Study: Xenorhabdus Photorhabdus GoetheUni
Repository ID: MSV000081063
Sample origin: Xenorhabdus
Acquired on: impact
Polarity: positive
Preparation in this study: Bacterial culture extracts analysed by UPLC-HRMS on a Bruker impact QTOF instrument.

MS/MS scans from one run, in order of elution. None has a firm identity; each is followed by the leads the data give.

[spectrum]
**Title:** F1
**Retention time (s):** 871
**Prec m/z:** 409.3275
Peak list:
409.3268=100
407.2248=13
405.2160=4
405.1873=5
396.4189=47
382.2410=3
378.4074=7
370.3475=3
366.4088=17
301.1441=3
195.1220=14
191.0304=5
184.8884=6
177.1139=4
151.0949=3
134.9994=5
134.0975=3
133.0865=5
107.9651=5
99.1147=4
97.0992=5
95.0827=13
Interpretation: The ion is C23H46NaO4+. Another ion of the same compound would help confirm this.

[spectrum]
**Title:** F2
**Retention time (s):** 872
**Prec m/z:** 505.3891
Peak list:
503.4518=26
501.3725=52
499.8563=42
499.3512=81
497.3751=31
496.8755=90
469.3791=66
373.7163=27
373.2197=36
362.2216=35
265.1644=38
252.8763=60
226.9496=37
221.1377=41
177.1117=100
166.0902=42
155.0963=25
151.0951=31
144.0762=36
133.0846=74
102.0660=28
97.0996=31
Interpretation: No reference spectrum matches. No formula scored well. Fragments with one fitting formula: 97.0996 C7H13+.

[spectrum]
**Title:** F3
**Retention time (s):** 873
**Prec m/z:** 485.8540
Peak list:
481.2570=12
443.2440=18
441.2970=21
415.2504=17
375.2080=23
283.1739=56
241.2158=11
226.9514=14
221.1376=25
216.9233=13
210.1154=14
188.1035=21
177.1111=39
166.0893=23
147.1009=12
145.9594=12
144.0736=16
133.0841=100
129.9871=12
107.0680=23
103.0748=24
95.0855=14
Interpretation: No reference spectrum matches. No formula scored well. Fragments with one fitting formula: 144.0736 C5H10N3O2+, 107.0680 C4H11O3+, 95.0855 C7H11+.

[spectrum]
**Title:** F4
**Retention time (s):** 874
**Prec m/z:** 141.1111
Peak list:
141.1121=30 precursor
132.8420=3
131.9594=44
127.0498=6
126.9689=5
123.1625=5
121.9648=30
121.0736=5
117.0666=11
116.9719=4
116.0531=6
112.1220=2
112.0855=100 C5H10N3+ (loss of CH3N)
103.9517=4
98.0711=5 C4H8N3+ (loss of C2H5N)
Interpretation: Ion C6H13N4+, likely [M+H]+ of C6H12N4; structure open. Estimated probability 0.86.
Candidates for C6H12N4 [M+H]+, with the chance of each: Methenamine, C1N2CN3CN1CN(C2)C3 (0.43); 1,3,5-triazatricyclo[3.3.1.03,7]nonan-7-amine, NC12CN3CN(CN1C3)C2 (0.05); 1,3,5,7-tetrazatricyclo[5.1.1.13,5]decane, C1N2CN1CN1CN(C1)C2 (0.03); not listed (0.49)

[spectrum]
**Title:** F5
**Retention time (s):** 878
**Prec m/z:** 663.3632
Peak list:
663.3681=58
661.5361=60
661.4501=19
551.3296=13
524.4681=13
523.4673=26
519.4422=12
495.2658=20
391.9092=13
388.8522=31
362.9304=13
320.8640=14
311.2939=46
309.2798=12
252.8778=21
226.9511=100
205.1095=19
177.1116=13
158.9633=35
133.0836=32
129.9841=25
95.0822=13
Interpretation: Tentative composition C32H51N6O9+. This spectrum alone may not be enough to confirm it. Some main peaks are unassigned, so the spectrum may be mixed.

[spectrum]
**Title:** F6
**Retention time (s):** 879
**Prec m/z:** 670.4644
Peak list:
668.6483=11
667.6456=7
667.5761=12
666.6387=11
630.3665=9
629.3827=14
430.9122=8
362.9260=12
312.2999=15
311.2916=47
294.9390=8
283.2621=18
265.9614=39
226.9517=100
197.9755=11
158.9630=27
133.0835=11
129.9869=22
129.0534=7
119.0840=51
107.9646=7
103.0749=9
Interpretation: Tentative composition C40H64NO7+. This spectrum alone may not be enough to confirm it. Some main peaks are unassigned, so the spectrum may be mixed.

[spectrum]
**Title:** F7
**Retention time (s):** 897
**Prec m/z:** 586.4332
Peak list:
586.4370=57 precursor
583.3312=3
532.3807=5
531.3782=23
530.3745=76 C32H53NO3P+ (loss of C4H8)
476.3165=5
475.3154=33
474.3132=100 C28H45NO3P+
419.2547=8
418.2489=43 C24H37NO3P+
363.1930=8
362.1870=17 C20H29NO3P+
324.2111=5
306.1254=4
284.2641=5
283.2622=9
282.1609=4
243.9429=8
226.9511=17
158.9638=8
141.1111=9
112.0851=3
Interpretation: Ion C36H61NO3P+, likely [M+H]+ of C36H60NO3P; structure open. Likely class: Benzene and substituted derivatives. Estimated probability 0.80.
Candidates for C36H60NO3P [M+H]+, with the chance of each: CCCCN(CCCC)P(=O)(Oc1ccc(C(C)(C)C)cc1C(C)(C)C)Oc1ccc(C(C)(C)C)cc1C(C)(C)C (in silico) (0.11); CC(C)(C)c1cc(C(C)(C)C)c(OP(N)(=O)Oc2c(C(C)(C)C)cc(C(C)(C)C)cc2C(C)(C)C)c(C(C)(C)C)c1 (in silico) (0.03); not listed (0.86)

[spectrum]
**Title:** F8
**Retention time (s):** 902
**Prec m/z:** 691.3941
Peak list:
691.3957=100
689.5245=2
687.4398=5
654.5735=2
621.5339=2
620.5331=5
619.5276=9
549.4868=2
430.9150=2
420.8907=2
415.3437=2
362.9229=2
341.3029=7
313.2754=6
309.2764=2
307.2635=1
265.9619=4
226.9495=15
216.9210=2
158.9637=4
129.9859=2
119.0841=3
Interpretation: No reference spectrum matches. No formula scored well.
